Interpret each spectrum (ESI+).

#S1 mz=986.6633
Abundant: [89.060 [C4H9O2+]]
Less abundant: [291.231 [C19H31O2+], 247.206 [C17H27O+], 133.086 [C6H13O3+], 121.065 [C8H9O+], 87.044 [C4H7O2+], 85.101 [C6H13+]]
Low abundance: [177.112 [C8H17O4+], 175.096 [C8H15O4+], 163.112 [C11H15O+], 149.096 [C10H13O+], 147.080 [C10H11O+], 135.080, 131.070 [C6H11O3+], 119.086 [C9H11+], 91.054 [C7H7+]]
Assignment: [M+NH4]+ of C49H92O18; best candidate, uncertain: CCCCCCCCCc1ccc(OCCOCCOCCOCCOCCOCCOCCOCCOCCOCCOCCOCCOCCOCCOCCOCCOCCO)cc1. Estimated probability 0.60. RT = 373 s.
Candidates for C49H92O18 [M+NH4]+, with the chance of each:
  60% CCCCCCCCCc1ccc(OCCOCCOCCOCCOCCOCCOCCOCCOCCOCCOCCOCCOCCOCCOCCOCCOCCO)cc1
  40% something else

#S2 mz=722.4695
Abundant: [291.232 [C19H31O2+], 133.086 [C6H13O3+], 121.064 [C8H9O+], 89.060 [C4H9O2+], 87.044 [C4H7O2+]]
Less abundant: [247.206 [C17H27O+], 165.091 [C10H13O2+], 147.080 [C10H11O+], 131.070 [C6H11O3+], 113.059 [C6H9O2+], 103.039 [C4H7O3+], 85.101 [C6H13+]]
Low abundance: [722.471 [precursor], 602.921, 227.127 [C12H19O4+], 209.116 [C12H17O3+], 203.091 [C9H15O5+], 177.112 [C8H17O4+], 175.097 [C8H15O4+], 163.112 [C11H15O+], 151.097 [C6H15O4+], 149.096 [C10H13O+], 135.079, 125.096, 95.086 [C7H11+], 95.049 [C6H7O+], 93.070 [C7H9+], 91.054 [C7H7+]]
Assignment: Likely formula C36H64O13 ([M+NH4]+, ion C36H68NO13+). This scan alone may not settle the call. Estimated probability 0.84. RT = 360 s.
Candidates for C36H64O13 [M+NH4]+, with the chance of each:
  39% CC(C)(C)CC(C)(C)c1ccc(OCCOCCOCCOCCOCCOCCOCCOCCOCCOCCOCC(=O)O)cc1
  22% CCCCCCCCc1ccc(OCCOCCOCCOCCOCCOCCOCCOCCOCCOCCOCC(=O)O)cc1
  39% something else

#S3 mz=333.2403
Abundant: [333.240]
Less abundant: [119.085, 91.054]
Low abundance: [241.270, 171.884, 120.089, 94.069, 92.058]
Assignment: The ion is C19H34NaO3+. Another ion of the same compound would help confirm this. RT = 445 s

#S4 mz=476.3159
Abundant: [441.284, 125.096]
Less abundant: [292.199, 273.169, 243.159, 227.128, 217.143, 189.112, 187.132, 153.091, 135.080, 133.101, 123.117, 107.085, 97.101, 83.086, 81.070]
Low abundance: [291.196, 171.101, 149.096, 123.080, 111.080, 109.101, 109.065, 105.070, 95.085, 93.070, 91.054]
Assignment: Low-mass fragments fit 149.096 C10H13O+, 133.101 C10H13+, 123.117 C9H15+, 123.080 C8H11O+, 111.080 C7H11O+, 109.101 C8H13+, 109.065 C7H9O+, 107.085 C8H11+, 105.070 C8H9+, 97.101 C7H13+, 95.085 C7H11+, 93.070 C7H9+, 91.054 C7H7+, 83.086 C6H11+, 81.070 C6H9+. RT = 344 s

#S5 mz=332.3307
Abundant: [332.331 [precursor], 91.054 [C7H7+]]
Less abundant: [240.269 [C16H34N+ loss of C7H8], 119.085 [C9H11+]]
Low abundance: [212.237 [C14H30N+], 209.879]
Assignment: Tentative composition C23H42N+. Estimated probability 0.79. RT = 424 s.
Candidates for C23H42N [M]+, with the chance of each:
  27% dodecyl-[(4-ethylphenyl)methyl]-dimethylazanium, CCCCCCCCCCCC[N+](C)(C)Cc1ccc(CC)cc1
  8% Benzyl-dimethyl-tetradecylammonium, CCCCCCCCCCCCCC[N+](C)(C)Cc1ccccc1
  6% dodecyl-dimethyl-(1-phenylpropan-2-yl)azanium, CCCCCCCCCCCC[N+](C)(C)C(C)Cc1ccccc1
  59% something else

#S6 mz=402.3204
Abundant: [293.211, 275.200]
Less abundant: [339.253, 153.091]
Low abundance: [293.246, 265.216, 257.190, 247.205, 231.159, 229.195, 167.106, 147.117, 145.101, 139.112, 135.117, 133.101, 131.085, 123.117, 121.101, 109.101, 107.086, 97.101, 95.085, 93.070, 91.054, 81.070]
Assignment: Likely formula C22H40O5 ([M+NH4]+, ion C22H44NO5+). Some main peaks are unassigned, so the spectrum may be mixed. RT = 420 s

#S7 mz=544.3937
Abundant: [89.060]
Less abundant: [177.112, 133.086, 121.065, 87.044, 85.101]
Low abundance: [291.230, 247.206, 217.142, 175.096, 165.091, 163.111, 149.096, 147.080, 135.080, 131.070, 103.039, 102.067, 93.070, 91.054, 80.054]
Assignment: Low-mass fragments fit 165.091 C10H13O2+, 149.096 C10H13O+, 133.086 C6H13O3+, 131.070 C6H11O3+, 121.065 C8H9O+, 103.039 C4H7O3+, 93.070 C7H9+, 91.054 C7H7+, 89.060 C4H9O2+, 87.044 C4H7O2+, 85.101 C6H13+. Possible markers: 133.086 (polyethylene glycol unit), 89.060 (polyethylene glycol unit). RT = 366 s

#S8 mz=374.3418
Abundant: [374.341 [precursor]]
Less abundant: [329.196, 282.279 [C18H36NO+ loss of C7H8], 141.091, 123.080 [C8H11O+], 119.085 [C9H11+], 91.054 [C7H7+]]
Low abundance: [255.232, 254.248 [C16H32NO+], 193.122, 187.096, 169.086, 153.090, 151.075, 125.096, 107.085 [C8H11+], 105.070 [C8H9+], 97.101 [C7H13+], 95.085 [C7H11+], 83.086 [C6H11+], 81.070 [C6H9+], 79.054 [C6H7+]]
Assignment: Likely formula C25H43NO ([M+H]+, ion C25H44NO+). This scan alone may not settle the call. Estimated probability 0.73. RT = 333 s.
Candidates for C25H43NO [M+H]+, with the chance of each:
  16% CCCCCCCCCCCCCCCC(=O)NC(C)Cc1ccccc1 (in silico)
  3% CCCCCCCCCCCCCCCC(=O)NCC(C)c1ccccc1 (in silico)
  81% something else

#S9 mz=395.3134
Abundant: [395.313 [precursor]]
Low abundance: [377.302, 340.834, 240.204, 206.859, 159.118 [C12H15+], 121.101 [C9H13+], 107.085 [C8H11+], 99.080 [C6H11O+], 95.085 [C7H11+], 93.070 [C7H9+], 81.070 [C6H9+]]
Assignment: Tentative composition C24H43O4+. This scan alone may not settle the call. Estimated probability 0.68. RT = 428 s

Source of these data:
Species named by the depositors: Homo sapiens
Mass spectrometer: Q Exactive
Sample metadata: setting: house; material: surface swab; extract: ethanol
Title: Homechem LCMS data
Repository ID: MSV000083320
